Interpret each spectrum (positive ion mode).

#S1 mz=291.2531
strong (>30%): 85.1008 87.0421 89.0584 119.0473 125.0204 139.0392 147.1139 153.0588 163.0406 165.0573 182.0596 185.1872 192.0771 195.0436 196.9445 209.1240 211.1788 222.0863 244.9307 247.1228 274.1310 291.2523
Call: Best ion formula, uncertain: C16H35O4+. The call may need more than this one scan. Some main peaks are unassigned, so the spectrum may be mixed. Observed at 96 s.

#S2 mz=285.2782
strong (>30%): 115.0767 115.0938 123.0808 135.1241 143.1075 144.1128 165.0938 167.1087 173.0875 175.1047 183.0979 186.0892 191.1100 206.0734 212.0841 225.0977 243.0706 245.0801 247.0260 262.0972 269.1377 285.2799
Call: Best ion formula, uncertain: C18H37O2+. This scan alone may not settle the call. Some main peaks are unassigned, so the spectrum may be mixed. Observed at 98 s.

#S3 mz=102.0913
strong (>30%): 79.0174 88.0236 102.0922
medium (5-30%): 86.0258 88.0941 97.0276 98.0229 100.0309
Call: Best ion formula, uncertain: C5H12NO+. This scan alone may not settle the call. Some main peaks are unassigned, so the spectrum may be mixed. Observed at 96 s.

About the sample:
Listed for the study as a whole: Homo sapiens, environmental samples
MS platform: maXis
Preparation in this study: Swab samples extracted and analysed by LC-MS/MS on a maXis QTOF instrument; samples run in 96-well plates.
Run details: material: house wall surface
Project: Amazon skin and environmental samples
Keywords: Amazon, skin, environment
